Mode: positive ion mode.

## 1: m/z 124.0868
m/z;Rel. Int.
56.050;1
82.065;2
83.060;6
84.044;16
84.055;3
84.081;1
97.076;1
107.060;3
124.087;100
The ion is C6H10N3+. Eluted at 11.7 min.

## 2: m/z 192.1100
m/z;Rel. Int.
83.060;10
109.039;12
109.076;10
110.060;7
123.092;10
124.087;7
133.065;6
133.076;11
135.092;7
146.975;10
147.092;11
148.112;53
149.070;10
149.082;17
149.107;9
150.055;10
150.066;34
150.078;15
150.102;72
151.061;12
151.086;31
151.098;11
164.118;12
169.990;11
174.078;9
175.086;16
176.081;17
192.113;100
Ion formula probably C10H14N3O+. Eluted at 11.8 min.
Fragment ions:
m/z 192.113 precursor
m/z 176.081 C9H10N3O+ loss of CH4
m/z 175.086 C10H11N2O+ loss of NH3
m/z 174.078 C10H10N2O+•
m/z 164.118 C9H14N3+ loss of CO
m/z 151.086 C8H11N2O+ loss of C2H3N
m/z 150.102 C8H12N3+ loss of C2H2O
m/z 150.066 C7H8N3O+ loss of C3H6
m/z 149.107 C9H13N2+ loss of HNCO
m/z 149.070 C8H9N2O+ loss of C2H5N
m/z 147.092 C9H11N2+ loss of CH3NO
m/z 135.092 C8H11N2+ loss of C2H3NO
m/z 133.076 C8H9N2+ loss of C2H5NO
m/z 133.065 C9H9O+ loss of CH5N3
m/z 124.087 C6H10N3+ loss of C4H4O
m/z 123.092 C7H11N2+ loss of C3H3NO
m/z 110.060 C6H8NO+ loss of C4H6N2
m/z 109.076 C6H9N2+ loss of C4H5NO
m/z 109.039 C5H5N2O+ loss of C5H9N
m/z 83.060 C4H7N2+

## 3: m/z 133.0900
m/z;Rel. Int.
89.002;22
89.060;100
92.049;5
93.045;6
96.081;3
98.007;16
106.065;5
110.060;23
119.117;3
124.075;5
No confident match or formula. Eluted at 11.7 min.

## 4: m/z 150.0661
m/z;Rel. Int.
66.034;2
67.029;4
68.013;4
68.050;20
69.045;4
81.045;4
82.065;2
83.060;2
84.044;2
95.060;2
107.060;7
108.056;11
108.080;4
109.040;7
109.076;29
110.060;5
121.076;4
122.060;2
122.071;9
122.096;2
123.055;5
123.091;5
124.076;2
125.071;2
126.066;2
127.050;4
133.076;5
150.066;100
Ion formula probably C7H8N3O+. Eluted at 11.7 min.
Fragment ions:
m/z 150.066 precursor
m/z 123.055 C6H7N2O+ loss of HCN
m/z 122.071 C6H8N3+ loss of CO
m/z 110.060 C6H8NO+ loss of CN2
m/z 109.040 C5H5N2O+ loss of C2H3N
m/z 108.056 C5H6N3+ loss of C2H2O
m/z 107.060 C6H7N2+ loss of HNCO
m/z 95.060 C5H7N2+ loss of C2HNO
m/z 84.044 C4H6NO+ loss of C3H2N2
m/z 83.060 C4H7N2+ loss of C3HNO
m/z 82.065 C5H8N+ loss of C2N2O
m/z 81.045 C4H5N2+ loss of C3H3NO
m/z 69.045 C3H5N2+ loss of C4H3NO
m/z 68.050 C4H6N+ loss of C3H2N2O
m/z 68.013 C3H2NO+ loss of C4H6N2
m/z 67.029 C3H3N2+ loss of C4H5NO
m/z 66.034 C4H4N+ loss of C3H4N2O

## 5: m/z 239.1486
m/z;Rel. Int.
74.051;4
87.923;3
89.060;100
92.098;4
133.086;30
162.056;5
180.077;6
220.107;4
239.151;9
[M+H]+ of C10H22O6, probably pentaethylene glycol, OCCOCCOCCOCCOCCO. Eluted at 11.7 min.
Ranked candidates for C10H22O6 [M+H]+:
pentaethylene glycol, OCCOCCOCCOCCOCCO (0.70)
none of these (0.30)
Fragment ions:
m/z 239.151 precursor
m/z 133.086 C6H13O3+
m/z 89.060 C4H9O2+

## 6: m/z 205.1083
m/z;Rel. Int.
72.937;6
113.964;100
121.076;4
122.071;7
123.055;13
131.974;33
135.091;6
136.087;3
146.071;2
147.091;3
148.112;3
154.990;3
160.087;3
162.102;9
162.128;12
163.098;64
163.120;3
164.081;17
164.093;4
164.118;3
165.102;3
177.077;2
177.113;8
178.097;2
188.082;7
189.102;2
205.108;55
The ion is C10H13N4O+. Another ion of the same compound would help confirm this. Eluted at 11.7 min.

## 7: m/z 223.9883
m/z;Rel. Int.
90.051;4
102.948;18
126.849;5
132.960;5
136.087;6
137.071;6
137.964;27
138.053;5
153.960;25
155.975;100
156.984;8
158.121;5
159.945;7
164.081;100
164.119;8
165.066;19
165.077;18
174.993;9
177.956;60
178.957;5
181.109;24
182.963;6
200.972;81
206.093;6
Reads as inorganic or metal-containing ion. Eluted at 11.7 min.

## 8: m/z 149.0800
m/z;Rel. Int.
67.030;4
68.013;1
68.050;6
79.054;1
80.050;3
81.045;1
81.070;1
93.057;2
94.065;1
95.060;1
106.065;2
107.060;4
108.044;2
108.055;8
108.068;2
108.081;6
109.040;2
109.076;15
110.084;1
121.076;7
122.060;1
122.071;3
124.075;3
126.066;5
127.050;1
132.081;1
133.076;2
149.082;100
Not annotated. Eluted at 11.7 min.

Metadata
MS platform: Q Exactive
Method: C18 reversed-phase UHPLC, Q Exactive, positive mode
Run type: blank
Data set: SEED - Rat Cecum
